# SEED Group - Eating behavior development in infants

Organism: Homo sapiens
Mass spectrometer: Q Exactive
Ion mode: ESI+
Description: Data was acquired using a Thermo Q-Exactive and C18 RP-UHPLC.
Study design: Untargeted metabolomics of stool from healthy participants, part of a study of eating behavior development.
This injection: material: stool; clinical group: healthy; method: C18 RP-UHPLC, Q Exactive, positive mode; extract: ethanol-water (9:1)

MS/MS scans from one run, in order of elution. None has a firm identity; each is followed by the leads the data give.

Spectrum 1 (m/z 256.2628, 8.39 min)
55.055 = 9 "C4H7+", 57.070 = 7 "C4H9+ (C12H25NO lost)", 69.070 = 12 "C5H9+ (C11H25NO lost)", 70.065 = 12 "C4H8N+ (C12H26O lost)", 71.086 = 4 "C5H11+ (C11H23NO lost)", 83.086 = 12 "C6H11+ (C10H23NO lost)", 84.081 = 15 "C5H10N+ (C11H24O lost)", 89.060 = 14, 95.085 = 3 "C7H11+ (C9H23NO lost)", 97.101 = 7 "C7H13+ (C9H21NO lost)", 133.086 = 9, 238.253 = 4 "C16H32N+ (H2O lost)", 239.149 = 8, 256.263 = 100 "precursor"
-> Ion C16H34NO+, likely [M+H]+ of C16H33NO; structure open. (p = 0.71)

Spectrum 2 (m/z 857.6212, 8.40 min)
87.044 = 4 "C4H7O2+", 89.060 = 32 "C4H9O2+", 133.086 = 18, 171.138 = 4 "C10H19O2+", 177.112 = 6 "C8H17O4+", 227.201 = 5 "C14H27O2+", 311.294 = 100 "C20H39O2+", 312.297 = 16
-> Best ion formula, uncertain: C44H89O15+. (p = 0.73)

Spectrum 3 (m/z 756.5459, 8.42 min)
87.044 = 4 "C4H7O2+", 89.060 = 12 "C4H9O2+", 103.039 = 10 "C4H7O3+", 133.086 = 8, 311.294 = 100 "C20H39O2+", 312.297 = 9
-> Likely CCCCCCCCCCCCCCCCCC(=O)OCCOCCOCCOCCOCCOCCOCCOCCOCCOCC(=O)O or a close isomer (C38H74O13, [M+NH4]+). (p = 0.74).
Structure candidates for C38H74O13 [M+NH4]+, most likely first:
  CCCCCCCCCCCCCCCCCC(=O)OCCOCCOCCOCCOCCOCCOCCOCCOCCOCC(=O)O, p=74%
  none of these, p=26%

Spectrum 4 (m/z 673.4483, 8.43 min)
56.061 = 1, 59.049 = 6 "C3H7O+", 87.044 = 5 "C4H7O2+", 89.060 = 2 "C4H9O2+", 115.086 = 1, 199.169 = 2 "C12H23O2+", 305.157 = 4 "C12H26NaO7+", 363.163 = 21, 364.161 = 1, 407.188 = 6 "C16H32NaO10+", 615.445 = 7, 673.449 = 100 "precursor"
-> Likely CCCCCCCCCCCCCCCCCC(=O)OCCOCCOCCOCCOCCOCCOCCOCC(=O)O or a close isomer (C34H66O11, [M+Na]+). (p = 0.73).
Structure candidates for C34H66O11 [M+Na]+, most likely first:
  CCCCCCCCCCCCCCCCCC(=O)OCCOCCOCCOCCOCCOCCOCCOCC(=O)O, p=73%
  none of these, p=27%

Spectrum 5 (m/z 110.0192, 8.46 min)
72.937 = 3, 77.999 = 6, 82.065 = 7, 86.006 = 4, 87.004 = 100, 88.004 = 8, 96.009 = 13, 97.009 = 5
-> Probably not a sample metabolite as such: magnesium adduct ion, MgC2H4N3O+. (p = 0.91)

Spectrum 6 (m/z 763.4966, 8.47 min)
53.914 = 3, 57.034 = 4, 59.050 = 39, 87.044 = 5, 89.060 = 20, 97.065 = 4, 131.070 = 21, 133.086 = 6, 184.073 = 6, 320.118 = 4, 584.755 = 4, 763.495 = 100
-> Fragments with one fitting formula: 89.060 C4H9O2+, 87.044 C4H7O2+, 59.050 C3H7O+, 57.034 C3H5O+. Possible markers: 89.060 (polyethylene glycol unit).

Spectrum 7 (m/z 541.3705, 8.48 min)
231.084 = 1 "C8H16NaO6+", 275.110 = 25 "C10H20NaO7+", 483.366 = 3, 541.371 = 100 "precursor"
-> Likely CCCCCCCCCCCCCCCCCC(=O)OCCOCCOCCOCCOCC(=O)O or a close isomer (C28H54O8, [M+Na]+). Likely class: Carboxylic acids and derivatives. (p = 0.79).
Structure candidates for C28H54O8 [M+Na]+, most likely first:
  CCCCCCCCCCCCCCCCCC(=O)OCCOCCOCCOCCOCC(=O)O, p=79%
  none of these, p=21%

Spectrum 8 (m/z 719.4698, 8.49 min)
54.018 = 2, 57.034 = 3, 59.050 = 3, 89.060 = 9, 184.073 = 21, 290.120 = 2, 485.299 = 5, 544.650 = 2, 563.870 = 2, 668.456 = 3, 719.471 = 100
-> Fragments with one fitting formula: 89.060 C4H9O2+, 59.050 C3H7O+, 57.034 C3H5O+. Possible markers: 89.060 (polyethylene glycol unit).
